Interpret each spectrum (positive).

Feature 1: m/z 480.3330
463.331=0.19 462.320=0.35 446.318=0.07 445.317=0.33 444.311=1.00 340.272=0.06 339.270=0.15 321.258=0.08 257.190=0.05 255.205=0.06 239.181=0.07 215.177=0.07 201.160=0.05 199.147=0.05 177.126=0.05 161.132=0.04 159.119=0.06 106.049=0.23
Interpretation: [M+H]+ of C27H45NO6; probably Ser-DCA, CC(CCC(=O)NC(CO)C(=O)O)C1CCC2C3CCC4CC(O)CCC4(C)C3CC(O)C12C or a near isomer. Likely class: Steroids and steroid derivatives. Confidence 0.79. Retention 272 s.
Candidates for C27H45NO6 [M+H]+, with the chance of each: Ser-DCA, CC(CCC(=O)NC(CO)C(=O)O)C1CCC2C3CCC4CC(O)CCC4(C)C3CC(O)C12C 0.18; other 0.82
Annotated peaks: 106.049 = C3H8NO3+; 161.132 = C12H17+; 199.147 = C15H19+; 257.190 = C18H25O+; 321.258 = C24H33+; 444.311 = C27H42NO4+ (loss of 2 H2O); 445.317 = C27H43NO4+•; 462.320 = C27H44NO5+ (loss of H2O)

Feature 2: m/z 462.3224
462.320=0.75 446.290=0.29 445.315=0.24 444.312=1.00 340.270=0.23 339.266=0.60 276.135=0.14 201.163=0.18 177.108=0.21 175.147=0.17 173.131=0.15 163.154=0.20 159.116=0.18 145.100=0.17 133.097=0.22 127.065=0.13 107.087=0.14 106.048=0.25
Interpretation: The ion is C27H44NO5+. Retention 272 s.

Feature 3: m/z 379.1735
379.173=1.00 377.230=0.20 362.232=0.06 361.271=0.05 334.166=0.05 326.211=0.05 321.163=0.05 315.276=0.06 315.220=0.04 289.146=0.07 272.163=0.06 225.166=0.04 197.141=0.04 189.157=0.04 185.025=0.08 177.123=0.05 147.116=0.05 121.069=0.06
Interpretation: The ion is C18H28NaO7+. This scan alone may not settle the call. Retention 272 s.

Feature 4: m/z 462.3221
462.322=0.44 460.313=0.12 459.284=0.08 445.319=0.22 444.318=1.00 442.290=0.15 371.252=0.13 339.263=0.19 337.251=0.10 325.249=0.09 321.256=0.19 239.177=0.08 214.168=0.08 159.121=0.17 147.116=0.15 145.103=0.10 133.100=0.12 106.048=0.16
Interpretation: The ion is C27H44NO5+. Retention 272 s.

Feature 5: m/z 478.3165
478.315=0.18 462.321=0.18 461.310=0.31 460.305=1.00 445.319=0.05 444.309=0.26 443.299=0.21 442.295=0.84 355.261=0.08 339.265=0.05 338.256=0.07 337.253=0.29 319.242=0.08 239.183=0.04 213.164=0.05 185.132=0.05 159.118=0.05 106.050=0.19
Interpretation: Ion C27H44NO6+, likely [M+H]+ of C27H43NO6; structure open. Likely class: Steroids and steroid derivatives. Confidence 0.78. Retention 273 s.
Annotated peaks: 106.050 = C3H8NO3+; 185.132 = C14H17+; 213.164 = C16H21+; 319.242 = C24H31+; 337.253 = C24H33O+; 442.295 = C27H40NO4+ (loss of 2 H2O); 460.305 = C27H42NO5+ (loss of H2O); 478.315 = C27H44NO6+ (precursor)

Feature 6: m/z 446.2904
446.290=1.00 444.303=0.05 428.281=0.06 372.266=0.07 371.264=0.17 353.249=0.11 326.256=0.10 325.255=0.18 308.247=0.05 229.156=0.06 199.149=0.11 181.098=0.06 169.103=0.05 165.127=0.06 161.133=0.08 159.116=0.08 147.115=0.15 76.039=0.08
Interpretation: Tentative composition C26H40NO5+. Retention 273 s.

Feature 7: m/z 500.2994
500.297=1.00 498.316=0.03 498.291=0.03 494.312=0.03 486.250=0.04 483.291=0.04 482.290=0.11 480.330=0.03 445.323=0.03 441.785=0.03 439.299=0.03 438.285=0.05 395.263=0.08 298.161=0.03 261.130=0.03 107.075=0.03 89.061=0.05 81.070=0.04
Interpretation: The ion is C27H43NNaO6+. This ion alone may not settle the call. Retention 273 s.

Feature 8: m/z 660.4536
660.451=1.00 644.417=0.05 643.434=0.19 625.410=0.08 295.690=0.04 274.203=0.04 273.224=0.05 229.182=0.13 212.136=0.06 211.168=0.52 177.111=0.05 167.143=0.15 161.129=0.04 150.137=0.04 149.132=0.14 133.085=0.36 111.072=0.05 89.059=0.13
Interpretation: By mass alone: 167.143 C11H19O+, 149.132 C11H17+. Retention 274 s.

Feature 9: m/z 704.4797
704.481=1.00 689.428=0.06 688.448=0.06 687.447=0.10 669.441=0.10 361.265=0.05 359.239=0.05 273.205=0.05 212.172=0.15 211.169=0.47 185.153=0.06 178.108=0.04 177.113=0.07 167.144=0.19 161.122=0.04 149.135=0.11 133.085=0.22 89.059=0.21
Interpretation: Losses from the precursor: H2O + NH3 to 669.441. By mass alone: 133.085 C6H13O3+, 89.059 C4H9O2+. Possible markers: 133.085 (polyethylene glycol unit), 89.059 (polyethylene glycol unit). Retention 274 s.

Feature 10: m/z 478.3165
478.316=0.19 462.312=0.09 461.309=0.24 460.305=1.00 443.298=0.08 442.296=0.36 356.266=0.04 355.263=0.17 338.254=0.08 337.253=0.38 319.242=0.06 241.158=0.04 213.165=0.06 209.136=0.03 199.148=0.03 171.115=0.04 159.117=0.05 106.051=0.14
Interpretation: Ion C27H44NO6+, likely [M+H]+ of C27H43NO6; structure open. Likely class: Steroids and steroid derivatives. Confidence 0.79. Retention 275 s.
Annotated peaks: 106.051 = C3H8NO3+; 159.117 = C12H15+; 319.242 = C24H31+; 337.253 = C24H33O+; 355.263 = C24H35O2+; 442.296 = C27H40NO4+ (loss of 2 H2O); 460.305 = C27H42NO5+ (loss of H2O); 478.316 = C27H44NO6+ (precursor)

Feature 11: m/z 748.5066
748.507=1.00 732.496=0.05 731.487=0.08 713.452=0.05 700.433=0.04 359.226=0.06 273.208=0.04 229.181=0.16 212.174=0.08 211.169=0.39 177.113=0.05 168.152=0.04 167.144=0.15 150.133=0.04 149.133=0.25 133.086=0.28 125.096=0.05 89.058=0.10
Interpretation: Tentative composition C35H74NO15+. This spectrum alone may not be enough to confirm it. Confidence 0.60. Retention 276 s.
Candidates for C35H70O15 [M+NH4]+, with the chance of each: CCCCCCCCC(=O)OCCOCCOCCOCCOCCOCCOCCOCCOCCOCCOCCOCCOCCO 0.33; other 0.67
Annotated peaks: 125.096 = C8H13O+; 133.086 = C6H13O3+; 149.133 = C11H17+; 177.113 = C8H17O4+; 211.169 = C13H23O2+; 229.181 = C13H25O3+; 273.208 = C18H27NO+•; 748.507 = C35H74NO15+ (precursor)

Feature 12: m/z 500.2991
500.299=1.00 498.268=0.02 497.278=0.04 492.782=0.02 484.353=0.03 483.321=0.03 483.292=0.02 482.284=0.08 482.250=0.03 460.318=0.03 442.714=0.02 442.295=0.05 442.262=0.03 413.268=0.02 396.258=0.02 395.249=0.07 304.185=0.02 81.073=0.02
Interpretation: Tentative composition C27H43NNaO6+. Retention 276 s.

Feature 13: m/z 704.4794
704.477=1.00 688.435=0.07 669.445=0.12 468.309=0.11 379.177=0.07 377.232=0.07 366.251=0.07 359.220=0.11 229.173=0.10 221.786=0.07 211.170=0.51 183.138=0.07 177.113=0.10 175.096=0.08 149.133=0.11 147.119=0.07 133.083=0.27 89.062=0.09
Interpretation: Unassigned. Retention 276 s.

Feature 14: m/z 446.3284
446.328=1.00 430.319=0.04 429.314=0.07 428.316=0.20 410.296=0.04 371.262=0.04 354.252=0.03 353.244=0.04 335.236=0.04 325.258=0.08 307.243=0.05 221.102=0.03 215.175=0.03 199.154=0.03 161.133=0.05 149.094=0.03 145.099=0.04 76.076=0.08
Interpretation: By mass alone: 161.133 C12H17+. Retention 276 s.

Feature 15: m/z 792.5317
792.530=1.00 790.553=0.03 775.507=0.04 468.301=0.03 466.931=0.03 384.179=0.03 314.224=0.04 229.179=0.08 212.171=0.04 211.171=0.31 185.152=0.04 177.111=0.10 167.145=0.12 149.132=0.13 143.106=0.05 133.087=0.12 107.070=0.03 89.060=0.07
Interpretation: By mass alone: 149.132 C11H17+, 143.106 C8H15O2+, 107.070 C4H11O3+, 89.060 C4H9O2+. Possible markers: 89.060 (polyethylene glycol unit). Retention 277 s.

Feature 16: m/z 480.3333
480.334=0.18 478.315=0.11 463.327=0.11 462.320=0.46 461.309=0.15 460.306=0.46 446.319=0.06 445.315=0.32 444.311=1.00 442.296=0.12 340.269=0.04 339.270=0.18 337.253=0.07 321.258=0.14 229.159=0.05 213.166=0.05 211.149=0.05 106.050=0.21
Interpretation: [M+H]+ of C27H45NO6; probably Ser-DCA, CC(CCC(=O)NC(CO)C(=O)O)C1CCC2C3CCC4CC(O)CCC4(C)C3CC(O)C12C or a near isomer. Likely class: Steroids and steroid derivatives. Confidence 0.76. Retention 278 s.
Annotated peaks: 106.050 = C3H8NO3+; 229.159 = C16H21O+; 321.258 = C24H33+; 337.253 = C24H33O+; 444.311 = C27H42NO4+ (loss of 2 H2O); 462.320 = C27H44NO5+ (loss of H2O); 480.334 = C27H46NO6+ (precursor)

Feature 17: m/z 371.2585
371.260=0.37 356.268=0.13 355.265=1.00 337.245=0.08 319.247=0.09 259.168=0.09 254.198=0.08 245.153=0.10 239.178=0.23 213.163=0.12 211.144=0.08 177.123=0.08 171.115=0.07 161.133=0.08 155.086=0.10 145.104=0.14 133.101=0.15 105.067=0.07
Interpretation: The ion is C24H35O3+. This scan alone may not settle the call. Retention 278 s.

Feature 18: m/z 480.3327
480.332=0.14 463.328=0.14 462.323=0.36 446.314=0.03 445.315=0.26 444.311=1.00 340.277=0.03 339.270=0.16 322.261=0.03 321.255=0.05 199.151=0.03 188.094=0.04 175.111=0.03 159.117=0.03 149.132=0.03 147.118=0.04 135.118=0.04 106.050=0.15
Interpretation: [M+H]+ of C27H45NO6; probably Ser-DCA, CC(CCC(=O)NC(CO)C(=O)O)C1CCC2C3CCC4CC(O)CCC4(C)C3CC(O)C12C or a near isomer. Likely class: Steroids and steroid derivatives. Confidence 0.80. Retention 279 s.
Candidates for C27H45NO6 [M+H]+, with the chance of each: Ser-DCA, CC(CCC(=O)NC(CO)C(=O)O)C1CCC2C3CCC4CC(O)CCC4(C)C3CC(O)C12C 0.18; other 0.82
Annotated peaks: 106.050 = C3H8NO3+; 444.311 = C27H42NO4+ (loss of 2 H2O); 480.332 = C27H46NO6+ (precursor)

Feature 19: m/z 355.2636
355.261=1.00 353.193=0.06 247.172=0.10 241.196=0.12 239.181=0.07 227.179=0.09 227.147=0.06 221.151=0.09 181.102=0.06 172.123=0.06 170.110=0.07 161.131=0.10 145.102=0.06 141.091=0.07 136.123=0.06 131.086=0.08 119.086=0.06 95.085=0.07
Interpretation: Tentative composition C24H35O2+. Retention 279 s.

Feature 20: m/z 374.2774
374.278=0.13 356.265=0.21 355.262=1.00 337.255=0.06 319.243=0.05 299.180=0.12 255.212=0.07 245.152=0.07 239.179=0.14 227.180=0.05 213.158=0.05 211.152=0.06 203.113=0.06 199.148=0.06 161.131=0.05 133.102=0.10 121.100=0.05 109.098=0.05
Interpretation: Tentative composition C24H37O3+. The selected precursor is its M+1 isotope peak. Confidence 0.90. Retention 280 s.

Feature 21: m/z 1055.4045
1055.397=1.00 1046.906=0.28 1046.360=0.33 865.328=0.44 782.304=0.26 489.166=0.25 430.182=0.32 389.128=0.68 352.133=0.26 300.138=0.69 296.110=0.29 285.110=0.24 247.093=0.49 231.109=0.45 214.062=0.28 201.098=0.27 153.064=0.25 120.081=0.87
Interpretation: By mass alone: 120.081 C8H10N+. Possible markers: 120.081 (phenylalanine immonium). Retention 281 s.

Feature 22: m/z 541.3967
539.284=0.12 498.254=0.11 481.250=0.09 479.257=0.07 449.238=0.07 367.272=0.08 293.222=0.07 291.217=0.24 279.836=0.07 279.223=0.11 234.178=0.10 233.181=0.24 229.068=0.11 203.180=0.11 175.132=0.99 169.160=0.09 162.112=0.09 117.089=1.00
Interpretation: The ion is C27H57O10+. This scan alone may not settle the call. Retention 281 s.

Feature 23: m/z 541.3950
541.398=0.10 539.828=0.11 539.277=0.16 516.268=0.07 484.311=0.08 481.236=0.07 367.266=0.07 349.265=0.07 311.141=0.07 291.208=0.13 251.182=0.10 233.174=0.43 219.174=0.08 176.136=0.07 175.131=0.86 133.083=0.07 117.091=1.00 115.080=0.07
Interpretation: [M+H]+ of C27H56O10, probably PPG (9), CC(O)COC(C)COC(C)COC(C)COC(C)COC(C)COC(C)COC(C)COC(C)CO. This scan alone may not settle the call. Confidence 0.78. Retention 281 s.
Candidates for C27H56O10 [M+H]+, with the chance of each: PPG (9), CC(O)COC(C)COC(C)COC(C)COC(C)COC(C)COC(C)COC(C)COC(C)CO 0.78; other 0.22
Annotated peaks: 117.091 = C6H13O2+; 219.174 = C15H23O+; 233.174 = C12H25O4+; 541.398 = C27H57O10+ (precursor)

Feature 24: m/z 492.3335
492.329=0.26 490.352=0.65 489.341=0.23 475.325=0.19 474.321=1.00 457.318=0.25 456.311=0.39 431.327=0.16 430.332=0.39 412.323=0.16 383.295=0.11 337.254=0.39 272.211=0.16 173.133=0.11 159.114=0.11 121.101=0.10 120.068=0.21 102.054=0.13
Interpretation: The ion is C28H46NO6+. This scan alone may not settle the call. Retention 282 s.

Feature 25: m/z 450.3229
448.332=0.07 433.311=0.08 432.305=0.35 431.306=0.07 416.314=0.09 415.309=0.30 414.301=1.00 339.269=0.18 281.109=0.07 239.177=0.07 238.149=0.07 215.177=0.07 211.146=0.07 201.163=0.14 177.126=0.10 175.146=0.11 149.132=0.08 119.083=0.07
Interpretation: Tentatively glycodeoxycholic acid, CC(CCC(=O)NCC(=O)O)C1CCC2C3CCC4CC(O)CCC4(C)C3CC(O)C12C (C26H43NO5, [M+H]+). This scan alone may not settle the call. Confidence 0.51. Retention 284 s.
Candidates for C26H43NO5 [M+H]+, with the chance of each: glycodeoxycholic acid, CC(CCC(=O)NCC(=O)O)C1CCC2C3CCC4CC(O)CCC4(C)C3CC(O)C12C 0.51; Glycohyodeoxycholic acid, CC(CCC(=O)NCC(=O)O)C1CCC2C3CC(O)C4CC(O)CCC4(C)C3CCC12C 0.09; other 0.40
Annotated peaks: 149.132 = C11H17+; 201.163 = C15H21+; 414.301 = C26H40NO3+ (loss of 2 H2O); 415.309 = C26H41NO3+•

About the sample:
Source: Homo sapiens
Acquired on: maXis impact HD
Study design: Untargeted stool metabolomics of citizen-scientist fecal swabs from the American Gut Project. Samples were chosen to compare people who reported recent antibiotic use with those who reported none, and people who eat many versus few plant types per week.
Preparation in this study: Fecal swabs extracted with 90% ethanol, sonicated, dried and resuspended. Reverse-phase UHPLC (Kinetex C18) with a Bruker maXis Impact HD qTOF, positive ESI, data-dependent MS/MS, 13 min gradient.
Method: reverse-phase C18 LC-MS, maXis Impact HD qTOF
Extract: 90% ethanol-water
Material: stool (fecal swab)
Study: American Gut Phase 1 - Metabolomics
